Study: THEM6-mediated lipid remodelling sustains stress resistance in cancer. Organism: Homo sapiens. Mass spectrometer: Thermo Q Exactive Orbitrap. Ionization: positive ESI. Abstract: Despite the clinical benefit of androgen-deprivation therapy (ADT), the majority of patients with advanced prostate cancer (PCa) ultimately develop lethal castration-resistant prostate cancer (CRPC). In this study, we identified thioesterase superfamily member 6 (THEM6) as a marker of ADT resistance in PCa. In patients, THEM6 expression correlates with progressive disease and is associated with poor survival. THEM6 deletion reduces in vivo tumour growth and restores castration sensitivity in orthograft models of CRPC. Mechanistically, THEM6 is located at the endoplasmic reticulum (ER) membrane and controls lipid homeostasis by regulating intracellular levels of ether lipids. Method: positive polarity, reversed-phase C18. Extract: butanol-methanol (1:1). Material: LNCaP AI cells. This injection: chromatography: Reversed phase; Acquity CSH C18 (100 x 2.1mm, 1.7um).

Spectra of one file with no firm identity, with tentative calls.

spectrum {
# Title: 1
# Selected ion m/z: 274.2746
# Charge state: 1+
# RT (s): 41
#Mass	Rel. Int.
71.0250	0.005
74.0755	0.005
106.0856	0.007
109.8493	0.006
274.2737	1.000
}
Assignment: Ion formula probably C16H36NO2+.

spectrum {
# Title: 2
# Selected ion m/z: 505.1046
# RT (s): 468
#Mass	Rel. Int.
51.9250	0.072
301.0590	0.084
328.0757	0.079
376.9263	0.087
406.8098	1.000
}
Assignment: Likely inorganic or metal-containing ion.

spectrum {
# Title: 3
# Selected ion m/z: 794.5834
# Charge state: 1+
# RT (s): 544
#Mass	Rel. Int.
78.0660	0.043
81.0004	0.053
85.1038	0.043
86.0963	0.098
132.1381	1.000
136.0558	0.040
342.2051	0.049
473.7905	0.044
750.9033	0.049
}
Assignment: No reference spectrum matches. Formula: undetermined. Low-mass fragments fit 132.1381 C7H18NO+, 86.0963 C5H12N+.

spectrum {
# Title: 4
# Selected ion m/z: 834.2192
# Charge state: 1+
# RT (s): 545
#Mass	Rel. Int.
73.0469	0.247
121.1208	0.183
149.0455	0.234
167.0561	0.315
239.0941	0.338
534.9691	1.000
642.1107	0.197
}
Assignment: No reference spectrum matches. Formula: undetermined. Low-mass fragments fit 167.0561 C6H7N4O2+, 149.0455 C6H5N4O+.

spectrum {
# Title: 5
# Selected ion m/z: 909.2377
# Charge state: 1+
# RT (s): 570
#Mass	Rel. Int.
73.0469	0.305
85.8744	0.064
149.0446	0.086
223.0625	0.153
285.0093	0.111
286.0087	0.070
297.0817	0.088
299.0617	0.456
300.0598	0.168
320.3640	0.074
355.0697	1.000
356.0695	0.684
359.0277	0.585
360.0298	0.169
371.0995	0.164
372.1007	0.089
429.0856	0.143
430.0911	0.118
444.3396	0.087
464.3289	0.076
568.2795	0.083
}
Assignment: Likely siloxane background ion.

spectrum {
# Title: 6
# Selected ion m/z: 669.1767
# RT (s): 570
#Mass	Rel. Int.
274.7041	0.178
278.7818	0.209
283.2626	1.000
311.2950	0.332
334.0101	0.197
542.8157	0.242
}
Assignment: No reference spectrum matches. Candidate ion formulas, none certain: C24H39NaO18P+ (score 0.10, explains 60%).

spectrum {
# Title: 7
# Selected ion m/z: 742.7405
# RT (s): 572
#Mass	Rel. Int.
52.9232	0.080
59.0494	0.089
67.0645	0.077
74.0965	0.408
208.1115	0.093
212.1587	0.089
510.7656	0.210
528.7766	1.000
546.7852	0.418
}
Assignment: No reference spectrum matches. Formula: undetermined. Low-mass fragments fit 74.0965 C4H12N+, 59.0494 C3H7O+.

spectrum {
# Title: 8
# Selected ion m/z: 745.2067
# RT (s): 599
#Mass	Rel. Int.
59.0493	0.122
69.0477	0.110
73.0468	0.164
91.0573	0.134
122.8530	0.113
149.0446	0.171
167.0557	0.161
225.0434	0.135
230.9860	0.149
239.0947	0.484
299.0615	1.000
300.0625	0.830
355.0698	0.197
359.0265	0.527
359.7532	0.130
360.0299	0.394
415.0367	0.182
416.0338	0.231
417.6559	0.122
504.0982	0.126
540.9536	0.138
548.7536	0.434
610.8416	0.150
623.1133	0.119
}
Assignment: Likely siloxane background ion.

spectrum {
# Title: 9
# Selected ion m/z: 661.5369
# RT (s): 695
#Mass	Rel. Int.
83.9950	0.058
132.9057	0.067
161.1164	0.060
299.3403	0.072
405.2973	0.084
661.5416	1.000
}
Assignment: The ion is C39H74NaO6+. Another ion of the same compound would help confirm this.

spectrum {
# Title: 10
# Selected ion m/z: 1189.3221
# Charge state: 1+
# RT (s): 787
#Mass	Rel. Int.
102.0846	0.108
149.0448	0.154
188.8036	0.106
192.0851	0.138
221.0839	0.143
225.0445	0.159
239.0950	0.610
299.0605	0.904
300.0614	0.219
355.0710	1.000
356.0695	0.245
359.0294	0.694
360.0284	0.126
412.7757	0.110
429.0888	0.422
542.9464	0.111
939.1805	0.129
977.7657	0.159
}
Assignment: Likely siloxane background ion.

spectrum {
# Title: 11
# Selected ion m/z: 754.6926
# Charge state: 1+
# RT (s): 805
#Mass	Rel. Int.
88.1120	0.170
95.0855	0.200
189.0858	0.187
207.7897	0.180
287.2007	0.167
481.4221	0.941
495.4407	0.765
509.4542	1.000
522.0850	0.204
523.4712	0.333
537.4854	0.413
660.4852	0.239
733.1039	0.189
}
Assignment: The ion is C46H92NO6+.

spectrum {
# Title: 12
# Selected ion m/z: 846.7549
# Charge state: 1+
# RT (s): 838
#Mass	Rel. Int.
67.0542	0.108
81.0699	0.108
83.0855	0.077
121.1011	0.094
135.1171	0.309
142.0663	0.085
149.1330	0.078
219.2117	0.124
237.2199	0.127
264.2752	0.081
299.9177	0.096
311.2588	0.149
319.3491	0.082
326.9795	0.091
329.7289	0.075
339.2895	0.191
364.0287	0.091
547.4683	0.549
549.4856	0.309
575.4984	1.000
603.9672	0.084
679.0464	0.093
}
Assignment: The ion is C53H100NO6+.

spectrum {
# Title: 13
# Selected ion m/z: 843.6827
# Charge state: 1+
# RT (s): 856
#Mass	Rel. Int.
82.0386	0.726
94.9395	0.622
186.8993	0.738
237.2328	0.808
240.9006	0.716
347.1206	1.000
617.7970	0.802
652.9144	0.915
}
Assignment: The ion is C51H96KO6+. Another ion of the same compound would help confirm this. Some main peaks are unassigned, so the spectrum may be mixed.

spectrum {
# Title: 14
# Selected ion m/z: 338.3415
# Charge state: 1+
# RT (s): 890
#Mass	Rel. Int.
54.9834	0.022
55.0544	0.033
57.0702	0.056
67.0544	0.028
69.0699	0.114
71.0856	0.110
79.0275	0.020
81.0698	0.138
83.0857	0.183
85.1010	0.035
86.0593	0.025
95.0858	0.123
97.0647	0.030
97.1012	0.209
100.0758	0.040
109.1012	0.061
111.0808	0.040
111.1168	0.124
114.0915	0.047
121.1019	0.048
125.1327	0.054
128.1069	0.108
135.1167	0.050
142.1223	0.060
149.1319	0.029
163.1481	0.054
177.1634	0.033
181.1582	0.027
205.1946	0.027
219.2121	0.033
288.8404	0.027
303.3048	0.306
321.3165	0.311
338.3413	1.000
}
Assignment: The ion is C22H44NO+. Likely class: Fatty Acyls.
Peaks:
  55.0544: C4H7+
  57.0702: C4H9+
  67.0544: C5H7+
  69.0699: C5H9+
  71.0856: C5H11+
  81.0698: C6H9+
  83.0857: C6H11+
  85.1010: C6H13+
  86.0593: C4H8NO+
  95.0858: C7H11+
  97.0647: C6H9O+
  97.1012: C7H13+
  100.0758: C5H10NO+
  109.1012: C8H13+
  111.0808: C7H11O+
  111.1168: C8H15+
  114.0915: C6H12NO+
  121.1019: C9H13+
  125.1327: C9H17+
  128.1069: C7H14NO+
  135.1167: C10H15+
  142.1223: C8H16NO+ (C14H28 lost)
  149.1319: C11H17+ (C11H27NO lost)
  163.1481: C12H19+ (C10H25NO lost)
  177.1634: C13H21+ (C9H23NO lost)
  181.1582: C12H21O+ (C10H23N lost)
  303.3048: C22H39+ (H2O + NH3 lost)
  338.3413: C22H44NO+ precursor

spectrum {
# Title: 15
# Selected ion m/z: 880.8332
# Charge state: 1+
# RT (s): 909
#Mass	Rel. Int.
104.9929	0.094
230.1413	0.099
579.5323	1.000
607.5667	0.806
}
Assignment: The ion is C55H110NO6+.

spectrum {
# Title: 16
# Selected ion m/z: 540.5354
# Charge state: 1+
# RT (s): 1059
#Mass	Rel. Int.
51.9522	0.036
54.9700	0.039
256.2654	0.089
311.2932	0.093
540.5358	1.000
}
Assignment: The ion is C34H70NO3+.
